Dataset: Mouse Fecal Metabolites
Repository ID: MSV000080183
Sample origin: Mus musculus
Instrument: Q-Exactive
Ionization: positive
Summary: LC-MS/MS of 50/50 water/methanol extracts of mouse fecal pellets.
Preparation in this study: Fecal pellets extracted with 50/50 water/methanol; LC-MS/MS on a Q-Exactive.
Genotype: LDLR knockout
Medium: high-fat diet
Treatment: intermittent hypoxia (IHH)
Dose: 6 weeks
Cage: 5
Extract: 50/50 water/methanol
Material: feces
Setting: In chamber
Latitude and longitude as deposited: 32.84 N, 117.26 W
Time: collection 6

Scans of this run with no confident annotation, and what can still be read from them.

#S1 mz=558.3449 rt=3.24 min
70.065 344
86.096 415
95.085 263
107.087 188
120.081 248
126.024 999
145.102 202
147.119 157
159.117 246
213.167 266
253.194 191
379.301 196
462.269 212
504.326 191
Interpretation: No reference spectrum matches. No confident formula. Low-mass fragments fit 159.117 C12H15+, 145.102 C11H13+, 120.081 C8H10N+, 95.085 C7H11+, 86.096 C5H12N+, 70.065 C4H8N+.

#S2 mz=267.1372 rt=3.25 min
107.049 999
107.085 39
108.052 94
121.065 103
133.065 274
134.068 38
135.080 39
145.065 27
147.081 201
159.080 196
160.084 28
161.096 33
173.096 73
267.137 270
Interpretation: C18H19O2+; most likely C18H18O2 as [M+H]+. No structure assigned.
Ranked candidates for C18H18O2 [M+H]+: 4b,5,6,10b,11,12-hexahydrochrysene-2,8-diol, Oc1ccc2c(c1)CCC1c3ccc(O)cc3CCC21 (8%); Oc1ccc2c(c1)CCC1(C2)Cc2ccc(O)cc2C1 (5%); Oc1ccc2c(c1)CC1(CC2)Cc2ccc(O)cc2C1 (4%); something else (83%)
Peak assignments: 107.049 C7H7O+ (C11H12O lost); 121.065 C8H9O+ (C10H10O lost); 133.065 C9H9O+ (C9H10O lost); 147.081 C10H11O+ (C8H8O lost); 159.080 C11H11O+ (C7H8O lost); 173.096 C12H13O+ (C6H6O lost); 267.137 C18H19O2+ (precursor)

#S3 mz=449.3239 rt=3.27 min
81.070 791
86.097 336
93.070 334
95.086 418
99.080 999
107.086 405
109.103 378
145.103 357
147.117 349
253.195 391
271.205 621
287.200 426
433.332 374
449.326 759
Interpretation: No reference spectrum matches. No confident formula. Low-mass fragments fit 147.117 C11H15+, 107.086 C8H11+, 95.086 C7H11+, 93.070 C7H9+, 86.097 C5H12N+, 81.070 C6H9+.

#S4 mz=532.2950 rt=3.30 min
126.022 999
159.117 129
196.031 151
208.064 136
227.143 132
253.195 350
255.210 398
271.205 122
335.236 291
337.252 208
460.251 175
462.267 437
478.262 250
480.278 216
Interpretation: C26H46NO8S+; most likely C26H45NO8S as [M+H]+. No structure assigned. Class: Steroids and steroid derivatives.
Ranked candidates for C26H45NO8S [M+H]+: CC(CCC(=O)NCCS(=O)(=O)O)C1CCC2(O)C3C(O)CC4CC(O)CC(O)C4(C)C3CCC12C (6%); CC(CCC(=O)NCCS(=O)(=O)O)C1CCC2C3C(O)C(O)C4CC(O)CCC4(C)C3CC(O)C12C (in silico) (5%); CC(CCC(=O)NCCS(=O)(=O)O)C1CCC2C3C(O)CC4C(O)C(O)CCC4(C)C3CC(O)C12C (3%); something else (86%)
Peak assignments: 126.022 C2H8NO3S+; 159.117 C12H15+; 208.064 C7H14NO4S+; 227.143 C16H19O+; 253.195 C19H25+; 255.210 C19H27+; 271.205 C19H27O+; 335.236 C24H31O+ (C2H15NO7S lost); 337.252 C24H33O+ (C2H13NO7S lost); 460.251 C26H38NO4S+ (H8O4 lost); 478.262 C26H40NO5S+ (3 H2O lost)

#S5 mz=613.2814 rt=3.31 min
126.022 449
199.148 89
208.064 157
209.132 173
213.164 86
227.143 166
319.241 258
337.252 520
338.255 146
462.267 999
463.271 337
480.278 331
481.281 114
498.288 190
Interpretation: Tentatively 3-Sulfocholyltaurine, CC(CCC(=O)NCCS(=O)(=O)O)C1CCC2C3C(O)CC4CC(OS(=O)(=O)O)CCC4(C)C3CC(O)C12C or a related isomer (C26H45NO10S2, [M+NH4]+). Class: Steroids and steroid derivatives.
Ranked candidates for C26H45NO10S2 [M+NH4]+: 3-Sulfocholyltaurine, CC(CCC(=O)NCCS(=O)(=O)O)C1CCC2C3C(O)CC4CC(OS(=O)(=O)O)CCC4(C)C3CC(O)C12C (28%); CC(CCC(=O)NCCS(=O)(=O)O)C1CCC2C3C(OS(=O)(=O)O)CC4CC(O)CCC4(C)C3CC(O)C12C (14%); CC(CCC(=O)NCCS(=O)(=O)O)C1CCC2C3C(O)CC4CC(O)CCC4(C)C3CC(OS(=O)(=O)O)C12C (in silico) (3%); something else (55%)
Peak assignments: 126.022 C2H8NO3S+; 199.148 C15H19+; 208.064 C7H14NO4S+; 213.164 C16H21+; 227.143 C16H19O+; 462.267 C22H40NO9+ (C4H9NOS2 lost); 480.278 C22H42NO10+ (C4H7NS2 lost); 498.288 C23H48NO6S2+ (C3HNO4 lost)

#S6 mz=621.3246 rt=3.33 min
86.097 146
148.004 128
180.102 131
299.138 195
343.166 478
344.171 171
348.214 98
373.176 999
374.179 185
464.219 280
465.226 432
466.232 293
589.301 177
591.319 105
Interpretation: Ion formula probably C34H45N4O7+.
Peak assignments: 86.097 C5H12N+; 180.102 C10H14NO2+; 299.138 C17H19N2O3+; 343.166 C19H23N2O4+; 348.214 C15H30N3O6+; 373.176 C20H25N2O5+; 464.219 C26H30N3O5+ (C8H15NO2 lost); 465.226 C28H33O6+ (C6H12N4O lost); 466.232 C26H32N3O5+ (C8H13NO2 lost); 589.301 C33H41N4O6+ (CH4O lost); 591.319 C33H43N4O6+ (CH2O lost)

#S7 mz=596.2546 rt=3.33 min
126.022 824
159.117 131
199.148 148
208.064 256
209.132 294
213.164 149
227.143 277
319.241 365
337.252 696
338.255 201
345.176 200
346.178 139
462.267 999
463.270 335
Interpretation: Tentatively 3-Sulfocholyltaurine, CC(CCC(=O)NCCS(=O)(=O)O)C1CCC2C3C(O)CC4CC(OS(=O)(=O)O)CCC4(C)C3CC(O)C12C or a related isomer (C26H45NO10S2, [M+H]+).
Ranked candidates for C26H45NO10S2 [M+H]+: 3-Sulfocholyltaurine, CC(CCC(=O)NCCS(=O)(=O)O)C1CCC2C3C(O)CC4CC(OS(=O)(=O)O)CCC4(C)C3CC(O)C12C (40%); CC(CCC(=O)NCCS(=O)(=O)O)C1CCC2C3C(OS(=O)(=O)O)CC4CC(O)CCC4(C)C3CC(O)C12C (13%); CC(CCC(=O)NCCS(=O)(=O)O)C1CCC2C3C(OS(=O)(=O)O)C(O)C4CC(O)CCC4(C)C3CCC12C (6%); something else (41%)
Peak assignments: 126.022 C2H8NO3S+; 159.117 C12H15+; 199.148 C15H19+; 208.064 C7H14NO4S+; 209.132 C16H17+; 213.164 C16H21+; 227.143 C16H19O+; 319.241 C24H31+; 337.252 C24H33O+; 462.267 C22H40NO9+ (C4H6OS2 lost)

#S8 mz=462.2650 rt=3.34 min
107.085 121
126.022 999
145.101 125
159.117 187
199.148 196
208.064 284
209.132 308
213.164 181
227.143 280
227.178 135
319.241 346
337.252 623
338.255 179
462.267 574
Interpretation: Ion formula probably C26H40NO4S+. Possibly formed in the source.
Peak assignments: 107.085 C8H11+; 126.022 C2H8NO3S+; 145.101 C11H13+; 159.117 C12H15+; 199.148 C15H19+; 208.064 C7H14NO4S+; 209.132 C16H17+; 213.164 C16H21+; 227.143 C16H19O+; 227.178 C17H23+; 319.241 C24H31+ (C2H9NO4S lost); 337.252 C24H33O+ (C2H7NO3S lost); 462.267 C26H40NO4S+ (precursor)

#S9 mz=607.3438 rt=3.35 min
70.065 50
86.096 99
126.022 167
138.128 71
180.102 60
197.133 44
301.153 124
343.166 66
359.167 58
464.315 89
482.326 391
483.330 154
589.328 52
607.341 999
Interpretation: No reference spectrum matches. No confident formula. Low-mass fragments fit 138.128 C9H16N+, 86.096 C5H12N+, 70.065 C4H8N+.

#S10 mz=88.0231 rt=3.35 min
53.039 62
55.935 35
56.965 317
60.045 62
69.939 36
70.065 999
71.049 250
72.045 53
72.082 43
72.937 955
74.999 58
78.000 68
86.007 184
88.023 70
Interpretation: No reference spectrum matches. No confident formula.

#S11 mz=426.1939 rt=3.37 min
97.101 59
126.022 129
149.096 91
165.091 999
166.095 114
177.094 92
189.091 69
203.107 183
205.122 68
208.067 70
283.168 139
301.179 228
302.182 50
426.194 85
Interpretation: C21H32NO6S+; most likely C21H31NO6S as [M+H]+. No structure assigned.
Peak assignments: 97.101 C7H13+; 126.022 C2H8NO3S+; 149.096 C10H13O+; 165.091 C10H13O2+; 177.094 C8H17O2S+; 189.091 C12H13O2+; 203.107 C13H15O2+; 205.122 C13H17O2+; 283.168 C19H23O2+ (C2H9NO4S lost); 301.179 C19H25O3+ (C2H7NO3S lost); 426.194 C21H32NO6S+ (precursor)

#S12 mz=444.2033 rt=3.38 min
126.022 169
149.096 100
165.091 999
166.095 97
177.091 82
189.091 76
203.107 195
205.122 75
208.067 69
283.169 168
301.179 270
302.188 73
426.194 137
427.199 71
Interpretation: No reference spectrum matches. No confident formula. Losses from the precursor: H2O to 426.194.

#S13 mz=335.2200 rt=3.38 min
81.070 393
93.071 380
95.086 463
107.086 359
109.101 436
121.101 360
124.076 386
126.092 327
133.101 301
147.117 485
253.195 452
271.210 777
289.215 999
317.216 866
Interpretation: C20H31O4+; most likely C20H30O4 as [M+H]+. No structure assigned.
Ranked candidates for C20H30O4 [M+H]+: C=CC1(C)CC(O)C2(CCC3C(C)(C(=O)O)CCCC3(C)C2=O)C1 (10%); Agathic acid, C=C1CCC2C(C)(C(=O)O)CCCC2(C)C1CCC(C)=CC(=O)O (6%); something else (84%)
Peak assignments: 81.070 C6H9+; 93.071 C7H9+; 95.086 C7H11+; 107.086 C8H11+; 109.101 C8H13+; 121.101 C9H13+; 133.101 C10H13+; 147.117 C11H15+ (C9H16O4 lost); 253.195 C19H25+ (CH6O4 lost); 289.215 C19H29O2+ (CH2O2 lost)

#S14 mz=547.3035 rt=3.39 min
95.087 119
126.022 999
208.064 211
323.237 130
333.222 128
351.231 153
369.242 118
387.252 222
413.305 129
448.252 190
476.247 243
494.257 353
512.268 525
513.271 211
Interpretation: Ion formula probably C26H47N2O8S+. This ion alone may not settle the call.
Peak assignments: 95.087 C7H11+; 126.022 C2H8NO3S+; 208.064 C7H14NO4S+; 387.252 C24H35O4+ (C2H12N2O4S lost); 448.252 C25H38NO4S+ (CH9NO4 lost); 476.247 C26H38NO5S+ (H9NO3 lost); 494.257 C26H40NO6S+ (2 H2O + NH3 lost); 512.268 C26H42NO7S+ (H2O + NH3 lost)

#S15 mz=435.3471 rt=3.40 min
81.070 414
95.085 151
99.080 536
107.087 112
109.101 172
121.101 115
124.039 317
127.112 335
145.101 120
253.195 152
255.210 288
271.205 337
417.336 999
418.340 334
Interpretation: C27H47O4+; most likely C27H46O4 as [M+H]+. No structure assigned. Class: Steroids and steroid derivatives.
Peak assignments: 81.070 C6H9+; 95.085 C7H11+; 99.080 C6H11O+; 109.101 C8H13+; 121.101 C9H13+; 127.112 C8H15O+; 145.101 C11H13+; 417.336 C27H45O3+ (H2O lost)

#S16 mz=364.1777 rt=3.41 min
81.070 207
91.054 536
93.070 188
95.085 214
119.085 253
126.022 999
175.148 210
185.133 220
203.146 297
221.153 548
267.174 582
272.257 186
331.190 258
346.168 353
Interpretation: A weak lead: FA 14:2;O2 amide of taurine, C16H29NO6S, [M+H]+.
Peak assignments: 81.070 C6H9+; 91.054 C7H7+; 93.070 C7H9+; 95.085 C7H11+; 119.085 C9H11+; 126.022 C2H8NO3S+; 175.148 C13H19+ (C3H11NO6S lost); 185.133 C14H17+ (C2H13NO6S lost); 203.146 C11H23OS+ (C5H7NO5 lost); 221.153 C14H21O2+ (C2H9NO4S lost); 346.168 C16H28NO5S+ (H2O lost)

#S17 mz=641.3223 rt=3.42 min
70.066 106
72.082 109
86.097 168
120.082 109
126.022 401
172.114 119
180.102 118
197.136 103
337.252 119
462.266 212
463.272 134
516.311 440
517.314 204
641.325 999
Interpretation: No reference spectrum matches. No confident formula. Low-mass fragments fit 86.097 C5H12N+, 72.082 C4H10N+, 70.066 C4H8N+.

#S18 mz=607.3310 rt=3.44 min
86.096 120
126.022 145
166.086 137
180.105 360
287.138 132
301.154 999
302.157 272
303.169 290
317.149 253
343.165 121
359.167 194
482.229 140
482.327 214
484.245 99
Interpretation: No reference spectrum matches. No confident formula. Low-mass fragments fit 86.096 C5H12N+.

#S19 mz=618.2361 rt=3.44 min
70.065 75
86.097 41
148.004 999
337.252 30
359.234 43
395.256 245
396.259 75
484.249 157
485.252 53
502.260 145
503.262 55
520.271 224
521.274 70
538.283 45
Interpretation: Tentatively 3-Sulfocholyltaurine, CC(CCC(=O)NCCS(=O)(=O)O)C1CCC2C3C(O)CC4CC(OS(=O)(=O)O)CCC4(C)C3CC(O)C12C or a related isomer (C26H45NO10S2, [M+Na]+).
Ranked candidates for C26H45NO10S2 [M+Na]+: 3-Sulfocholyltaurine, CC(CCC(=O)NCCS(=O)(=O)O)C1CCC2C3C(O)CC4CC(OS(=O)(=O)O)CCC4(C)C3CC(O)C12C (14%); CC(CCC(=O)NCCS(=O)(=O)O)C1CCC2C3C(OS(=O)(=O)O)CC4CC(O)CCC4(C)C3CC(O)C12C (9%); CC(CCC(=O)NCCS(=O)(=O)O)C1CCC2C3C(OS(=O)(=O)O)C(O)C4CC(O)CCC4(C)C3CCC12C (7%); something else (70%)
Peak assignments: 70.065 C4H8N+; 86.097 C5H12N+; 520.271 C26H43NNaO6S+ (H2O4S lost); 538.283 C26H45NNaO7S+ (SO3 lost)

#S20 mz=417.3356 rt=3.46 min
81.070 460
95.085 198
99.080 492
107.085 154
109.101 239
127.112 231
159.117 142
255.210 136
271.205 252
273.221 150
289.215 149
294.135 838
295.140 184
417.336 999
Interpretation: Composition C27H45O3+; not identified further. Class: Steroids and steroid derivatives.
Peak assignments: 81.070 C6H9+; 95.085 C7H11+; 99.080 C6H11O+; 107.085 C8H11+; 109.101 C8H13+; 127.112 C8H15O+; 159.117 C12H15+; 255.210 C19H27+ (C8H18O3 lost); 271.205 C19H27O+ (C8H18O2 lost); 273.221 C19H29O+ (C8H16O2 lost); 289.215 C19H29O2+ (C8H16O lost); 417.336 C27H45O3+ (precursor)

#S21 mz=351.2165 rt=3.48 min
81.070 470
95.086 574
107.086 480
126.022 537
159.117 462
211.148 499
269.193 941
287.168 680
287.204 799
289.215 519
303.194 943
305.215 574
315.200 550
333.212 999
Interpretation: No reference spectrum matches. No confident formula. Low-mass fragments fit 159.117 C12H15+, 107.086 C8H11+, 95.086 C7H11+, 81.070 C6H9+.

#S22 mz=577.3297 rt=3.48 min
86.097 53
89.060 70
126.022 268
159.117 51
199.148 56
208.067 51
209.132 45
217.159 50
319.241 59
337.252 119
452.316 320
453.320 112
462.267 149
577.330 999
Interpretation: Ion formula probably C31H49N2O6S+. Class: Steroids and steroid derivatives.
Peak assignments: 86.097 C5H12N+; 126.022 C2H8NO3S+; 159.117 C12H15+; 199.148 C15H19+; 208.067 C10H12N2OS+•; 217.159 C15H21O+; 452.316 C29H42NO3+ (C2H7NO3S lost); 577.330 C31H49N2O6S+ (precursor)

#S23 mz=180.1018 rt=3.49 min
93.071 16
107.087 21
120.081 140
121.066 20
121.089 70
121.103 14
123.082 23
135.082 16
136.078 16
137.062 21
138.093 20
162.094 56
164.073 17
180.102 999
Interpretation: C10H14NO2+; most likely C10H13NO2 as [M+H]+. No structure assigned. This scan alone may not settle the call.
Peak assignments: 93.071 C7H9+ (C3H5NO2 lost); 107.087 C8H11+ (C2H3NO2 lost); 120.081 C8H10N+ (C2H4O2 lost); 121.089 C8H11N+•; 180.102 C10H14NO2+ (precursor)

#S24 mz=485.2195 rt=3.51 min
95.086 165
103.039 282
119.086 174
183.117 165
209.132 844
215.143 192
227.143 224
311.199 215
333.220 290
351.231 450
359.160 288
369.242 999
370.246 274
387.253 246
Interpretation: C24H37O8S+; most likely C24H36O8S as [M+H]+. No structure assigned. Class: Steroids and steroid derivatives.
Peak assignments: 95.086 C7H11+; 103.039 C4H7O3+; 119.086 C9H11+; 183.117 C14H15+; 209.132 C16H17+; 215.143 C15H19O+; 227.143 C16H19O+; 311.199 C21H27O2+ (C3H10O6S lost); 387.253 C24H35O4+ (H2O4S lost)

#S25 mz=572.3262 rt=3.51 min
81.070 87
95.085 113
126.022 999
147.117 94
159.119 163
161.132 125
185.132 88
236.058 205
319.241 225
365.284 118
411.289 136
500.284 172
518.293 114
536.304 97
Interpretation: C29H50NO8S+; most likely C29H49NO8S as [M+H]+. No structure assigned. Class: Steroids and steroid derivatives.
Peak assignments: 81.070 C6H9+; 95.085 C7H11+; 126.022 C2H8NO3S+; 147.117 C11H15+; 161.132 C12H17+; 185.132 C14H17+; 236.058 C8H14NO5S+; 365.284 C26H37O+; 411.289 C27H39O3+ (C2H11NO5S lost); 500.284 C29H42NO4S+ (H8O4 lost); 518.293 C29H44NO5S+ (3 H2O lost); 536.304 C29H46NO6S+ (2 H2O lost)

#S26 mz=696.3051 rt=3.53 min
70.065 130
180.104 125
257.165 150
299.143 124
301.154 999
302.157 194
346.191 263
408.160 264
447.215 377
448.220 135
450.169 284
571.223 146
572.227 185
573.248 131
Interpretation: C35H46N5O8S+; most likely C35H45N5O8S as [M+H]+. No structure assigned. Class: Tetrapyrroles and derivatives.
Peak assignments: 70.065 C4H8N+; 180.104 C7H18NO2S+; 257.165 C16H21N2O+; 572.227 C33H34NO8+ (C2H12N4S lost)

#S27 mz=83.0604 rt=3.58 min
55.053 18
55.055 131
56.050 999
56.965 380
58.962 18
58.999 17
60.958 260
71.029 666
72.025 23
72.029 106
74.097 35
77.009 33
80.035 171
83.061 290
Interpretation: Composition C4H7N2+; not identified further. This scan alone may not settle the call. Much of the strong signal is not assigned to this ion.

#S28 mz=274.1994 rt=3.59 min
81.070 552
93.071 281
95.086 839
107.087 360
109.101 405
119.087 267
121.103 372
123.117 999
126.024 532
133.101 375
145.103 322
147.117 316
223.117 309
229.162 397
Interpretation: Ion formula probably C14H28NO4+. This scan alone may not settle the call.

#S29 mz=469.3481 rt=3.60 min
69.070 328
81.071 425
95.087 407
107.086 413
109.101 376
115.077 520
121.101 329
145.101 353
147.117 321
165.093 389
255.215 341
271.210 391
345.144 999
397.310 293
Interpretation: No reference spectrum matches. No confident formula. Low-mass fragments fit 147.117 C11H15+, 145.101 C11H13+, 121.101 C9H13+, 109.101 C8H13+, 107.086 C8H11+, 95.087 C7H11+, 81.071 C6H9+, 69.070 C5H9+.
